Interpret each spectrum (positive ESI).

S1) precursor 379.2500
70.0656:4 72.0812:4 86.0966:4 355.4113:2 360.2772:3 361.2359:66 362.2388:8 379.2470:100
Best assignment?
Low-mass fragments fit 86.0966 C5H12N+, 72.0812 C4H10N+, 70.0656 C4H8N+. RT 4.3 min.

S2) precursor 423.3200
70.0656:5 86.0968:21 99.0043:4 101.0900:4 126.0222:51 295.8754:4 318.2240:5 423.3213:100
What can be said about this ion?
Best ion formula, uncertain: C22H44N2NaO4+. This ion alone may not settle the call. RT 4.3 min.

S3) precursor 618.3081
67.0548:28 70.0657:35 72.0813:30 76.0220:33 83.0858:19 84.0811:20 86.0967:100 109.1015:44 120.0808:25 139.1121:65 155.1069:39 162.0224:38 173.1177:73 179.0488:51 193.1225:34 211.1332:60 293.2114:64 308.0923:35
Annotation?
Ion C28H48N3O10S+, likely [M+H]+ of C28H47N3O10S; structure open. RT 4.3 min.
Ranked candidates for C28H47N3O10S [M+H]+: 0.14 CCCCCC(O)C(C=CC(=O)CCCCCCCC(=O)O)SCC(NC(=O)CCC(N)C(=O)O)C(=O)NCC(=O)O (in silico); 0.86 something else
Fragment ions: 293.2114 C18H29O3+; 211.1332 C12H19O3+; 193.1225 C12H17O2+; 173.1177 C9H17O3+; 162.0224 C5H8NO3S+; 155.1069 C9H15O2+; 139.1121 C9H15O+; 120.0808 C8H10N+; 109.1015 C8H13+; 86.0967 C5H12N+; 84.0811 C5H10N+; 83.0858 C6H11+; 76.0220 C2H6NS+; 72.0813 C4H10N+; 70.0657 C4H8N+; 67.0548 C5H7+

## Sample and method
Source: Mus musculus
Instrument: Q Exactive
Preparation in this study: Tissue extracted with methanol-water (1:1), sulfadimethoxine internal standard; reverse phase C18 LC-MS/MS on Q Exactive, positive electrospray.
Sample metadata: extract: methanol-water (1:1); material: colon; method: reverse phase C18, positive ESI, Q Exactive
Title: ABX 3D Mouse Plates 1-16
